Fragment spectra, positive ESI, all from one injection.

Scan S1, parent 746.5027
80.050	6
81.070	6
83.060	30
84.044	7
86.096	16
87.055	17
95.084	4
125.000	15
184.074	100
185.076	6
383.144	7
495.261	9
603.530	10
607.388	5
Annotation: Best ion formula, uncertain: C41H74NNaO7P+. Another ion of the same compound would help confirm this. It comes off at 7.2 min.
Peak assignments: 95.084 C7H11+ | 86.096 C5H12N+ | 84.044 C4H6NO+ | 81.070 C6H9+ | 80.050 C5H6N+

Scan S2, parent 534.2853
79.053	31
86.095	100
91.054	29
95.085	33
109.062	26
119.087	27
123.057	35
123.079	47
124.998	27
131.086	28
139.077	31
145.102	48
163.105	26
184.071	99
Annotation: Fragments with one fitting formula: 145.102 C11H13+, 131.086 C10H11+, 95.085 C7H11+, 91.054 C7H7+, 86.095 C5H12N+. It comes off at 2.6 min.

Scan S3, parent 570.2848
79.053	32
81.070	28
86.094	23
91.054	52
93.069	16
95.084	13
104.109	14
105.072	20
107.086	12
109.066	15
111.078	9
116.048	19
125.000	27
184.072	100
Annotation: Fragments with one fitting formula: 109.066 C7H9O+, 107.086 C8H11+, 93.069 C7H9+, 81.070 C6H9+. It comes off at 2.7 min.

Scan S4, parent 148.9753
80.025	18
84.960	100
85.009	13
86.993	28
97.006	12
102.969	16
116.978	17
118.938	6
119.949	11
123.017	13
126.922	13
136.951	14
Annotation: Precursor loses CH2O2 to 102.969, CH2O2 + H2O to 84.960. It comes off at 0.4 min.

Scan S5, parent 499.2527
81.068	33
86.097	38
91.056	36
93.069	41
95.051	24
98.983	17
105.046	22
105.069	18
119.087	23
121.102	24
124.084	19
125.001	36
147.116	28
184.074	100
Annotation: Fragments with one fitting formula: 121.102 C9H13+, 86.097 C5H12N+. It comes off at 2.7 min.

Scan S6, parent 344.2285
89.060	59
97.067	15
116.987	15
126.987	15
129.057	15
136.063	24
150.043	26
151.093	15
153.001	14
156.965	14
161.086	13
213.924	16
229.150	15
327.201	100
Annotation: Precursor loses NH3 to 327.201. Fragments with one fitting formula: 89.060 C4H9O2+. It comes off at 2.2 min.

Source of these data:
Organism: Mus musculus
Acquired on: maXis
Preparation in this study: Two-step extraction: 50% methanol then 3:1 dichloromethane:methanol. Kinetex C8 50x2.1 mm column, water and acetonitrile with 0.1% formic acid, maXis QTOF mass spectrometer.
Health: uninfected control
Material: heart tissue
Title: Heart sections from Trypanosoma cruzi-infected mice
